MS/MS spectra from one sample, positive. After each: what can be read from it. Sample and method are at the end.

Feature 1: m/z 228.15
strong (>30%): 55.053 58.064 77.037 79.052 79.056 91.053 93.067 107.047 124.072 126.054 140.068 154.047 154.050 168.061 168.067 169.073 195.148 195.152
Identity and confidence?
Formula: undetermined. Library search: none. Eluted at 568 s.

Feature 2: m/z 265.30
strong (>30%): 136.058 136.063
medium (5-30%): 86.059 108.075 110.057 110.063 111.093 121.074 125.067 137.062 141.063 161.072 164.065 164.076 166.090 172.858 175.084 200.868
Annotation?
Formula: undetermined. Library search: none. Eluted at 525 s.

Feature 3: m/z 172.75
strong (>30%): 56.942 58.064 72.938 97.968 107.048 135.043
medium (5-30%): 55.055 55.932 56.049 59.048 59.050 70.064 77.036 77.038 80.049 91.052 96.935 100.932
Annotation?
Likely inorganic or metal-containing ion. A better scan would help confirm this. Eluted at 524 s.

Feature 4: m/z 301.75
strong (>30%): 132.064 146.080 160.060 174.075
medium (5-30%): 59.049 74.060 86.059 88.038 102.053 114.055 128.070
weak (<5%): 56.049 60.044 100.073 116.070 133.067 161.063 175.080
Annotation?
Fragments with one fitting formula: 74.060 C3H8NO+, 59.049 C3H7O+. Formula: undetermined. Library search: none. Eluted at 346 s.

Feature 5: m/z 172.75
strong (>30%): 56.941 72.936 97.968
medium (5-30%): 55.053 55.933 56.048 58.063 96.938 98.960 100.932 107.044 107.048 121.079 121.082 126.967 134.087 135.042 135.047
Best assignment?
Likely inorganic or metal-containing ion. A better scan would help confirm this. Eluted at 303 s.

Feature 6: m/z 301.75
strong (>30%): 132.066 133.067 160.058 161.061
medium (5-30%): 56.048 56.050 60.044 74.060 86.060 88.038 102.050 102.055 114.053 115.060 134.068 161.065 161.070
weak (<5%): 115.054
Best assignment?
Fragments with one fitting formula: 86.060 C4H8NO+, 74.060 C3H8NO+. Formula: undetermined. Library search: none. Eluted at 284 s.

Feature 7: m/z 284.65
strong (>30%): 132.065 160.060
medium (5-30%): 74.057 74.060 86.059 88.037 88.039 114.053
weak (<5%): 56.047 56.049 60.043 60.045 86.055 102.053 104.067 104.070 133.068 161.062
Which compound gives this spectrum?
Fragments with one fitting formula: 74.060 C3H8NO+. Formula: undetermined. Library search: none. Eluted at 381 s.

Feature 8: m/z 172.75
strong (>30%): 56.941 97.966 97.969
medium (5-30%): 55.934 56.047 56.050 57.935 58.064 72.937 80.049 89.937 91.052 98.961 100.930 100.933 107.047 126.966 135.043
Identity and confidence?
Likely inorganic or metal-containing ion. Eluted at 435 s.

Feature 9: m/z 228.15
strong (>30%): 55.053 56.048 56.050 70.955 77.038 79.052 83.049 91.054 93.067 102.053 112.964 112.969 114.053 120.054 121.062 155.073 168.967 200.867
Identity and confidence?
Fragments with one fitting formula: 77.038 C6H5+. Formula: undetermined. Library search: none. Eluted at 427 s.

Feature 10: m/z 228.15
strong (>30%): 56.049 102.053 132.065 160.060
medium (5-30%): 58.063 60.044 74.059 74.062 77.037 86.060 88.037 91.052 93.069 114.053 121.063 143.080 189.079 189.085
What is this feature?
Fragments with one fitting formula: 56.049 C3H6N+. Formula: undetermined. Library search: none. Eluted at 243 s.

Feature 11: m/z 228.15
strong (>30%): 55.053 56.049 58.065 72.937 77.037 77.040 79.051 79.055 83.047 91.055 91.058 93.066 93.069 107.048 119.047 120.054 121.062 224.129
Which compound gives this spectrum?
Fragments with one fitting formula: 58.065 C3H8N+, 56.049 C3H6N+. Formula: undetermined. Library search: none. Eluted at 490 s.

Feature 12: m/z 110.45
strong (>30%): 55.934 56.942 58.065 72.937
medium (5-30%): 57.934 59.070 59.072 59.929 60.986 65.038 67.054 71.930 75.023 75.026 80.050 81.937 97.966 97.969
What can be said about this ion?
Formula: undetermined. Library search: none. Eluted at 452 s.

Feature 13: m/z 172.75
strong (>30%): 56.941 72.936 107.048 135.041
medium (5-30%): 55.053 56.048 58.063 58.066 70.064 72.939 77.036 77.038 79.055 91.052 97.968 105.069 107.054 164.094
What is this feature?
Formula: undetermined. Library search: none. Eluted at 573 s.

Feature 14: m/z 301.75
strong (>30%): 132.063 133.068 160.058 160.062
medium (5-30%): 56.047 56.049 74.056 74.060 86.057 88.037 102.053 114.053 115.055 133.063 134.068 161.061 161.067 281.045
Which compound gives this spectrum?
Fragments with one fitting formula: 74.060 C3H8NO+, 56.049 C3H6N+. Formula: undetermined. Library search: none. Eluted at 492 s.

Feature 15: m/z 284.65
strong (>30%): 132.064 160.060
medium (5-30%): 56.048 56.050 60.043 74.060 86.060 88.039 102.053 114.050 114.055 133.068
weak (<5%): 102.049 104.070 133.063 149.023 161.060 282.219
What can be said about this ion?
Fragments with one fitting formula: 74.060 C3H8NO+. Formula: undetermined. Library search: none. Eluted at 550 s.

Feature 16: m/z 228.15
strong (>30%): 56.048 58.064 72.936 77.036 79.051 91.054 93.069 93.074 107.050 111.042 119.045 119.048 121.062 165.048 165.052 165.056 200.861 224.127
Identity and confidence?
Formula: undetermined. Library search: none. Eluted at 511 s.

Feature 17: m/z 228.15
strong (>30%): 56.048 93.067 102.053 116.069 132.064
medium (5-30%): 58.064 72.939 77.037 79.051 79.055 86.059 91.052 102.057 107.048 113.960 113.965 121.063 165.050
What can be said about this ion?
Formula: undetermined. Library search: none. Eluted at 331 s.

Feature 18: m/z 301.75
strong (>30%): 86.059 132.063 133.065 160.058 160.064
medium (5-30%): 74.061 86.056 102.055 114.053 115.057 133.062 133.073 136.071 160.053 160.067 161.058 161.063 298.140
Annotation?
Formula: undetermined. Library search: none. Eluted at 549 s.

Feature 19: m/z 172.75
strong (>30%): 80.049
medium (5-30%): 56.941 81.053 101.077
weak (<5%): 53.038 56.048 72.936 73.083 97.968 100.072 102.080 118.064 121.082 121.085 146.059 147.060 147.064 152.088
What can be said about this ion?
Likely inorganic or metal-containing ion. A better scan would help confirm this. Eluted at 334 s.

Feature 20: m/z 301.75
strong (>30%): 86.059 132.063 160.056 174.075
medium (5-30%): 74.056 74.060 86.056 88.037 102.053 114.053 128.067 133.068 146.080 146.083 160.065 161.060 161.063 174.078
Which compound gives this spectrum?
Fragments with one fitting formula: 74.060 C3H8NO+. Formula: undetermined. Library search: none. Eluted at 431 s.

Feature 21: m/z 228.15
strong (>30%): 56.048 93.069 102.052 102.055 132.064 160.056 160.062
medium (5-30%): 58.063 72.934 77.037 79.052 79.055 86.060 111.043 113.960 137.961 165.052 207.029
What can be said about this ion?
Formula: undetermined. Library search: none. Eluted at 268 s.

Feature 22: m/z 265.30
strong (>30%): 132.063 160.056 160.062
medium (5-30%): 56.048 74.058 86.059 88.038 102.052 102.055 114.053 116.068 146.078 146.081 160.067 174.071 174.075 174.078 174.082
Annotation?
Formula: undetermined. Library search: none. Eluted at 349 s.

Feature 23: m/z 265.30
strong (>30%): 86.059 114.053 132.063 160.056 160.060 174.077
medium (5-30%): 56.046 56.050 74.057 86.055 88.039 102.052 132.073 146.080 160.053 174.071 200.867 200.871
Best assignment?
Formula: undetermined. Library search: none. Eluted at 380 s.

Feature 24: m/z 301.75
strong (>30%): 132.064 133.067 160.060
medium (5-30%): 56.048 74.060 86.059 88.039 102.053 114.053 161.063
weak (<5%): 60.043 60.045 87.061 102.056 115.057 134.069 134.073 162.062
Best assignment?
Fragments with one fitting formula: 88.039 C3H6NO2+, 74.060 C3H8NO+. Formula: undetermined. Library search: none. Eluted at 262 s.

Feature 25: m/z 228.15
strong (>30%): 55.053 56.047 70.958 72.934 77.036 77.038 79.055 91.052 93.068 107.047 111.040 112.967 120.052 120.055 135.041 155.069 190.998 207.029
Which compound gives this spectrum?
Fragments with one fitting formula: 79.055 C6H7+. Formula: undetermined. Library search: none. Eluted at 448 s.

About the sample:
Source given for the study: Water
Preparation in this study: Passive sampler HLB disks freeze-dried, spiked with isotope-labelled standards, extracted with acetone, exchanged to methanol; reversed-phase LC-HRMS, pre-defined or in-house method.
Material: drinking water passive sampler extract
Method: in-house method, reversed-phase LC-HRMS
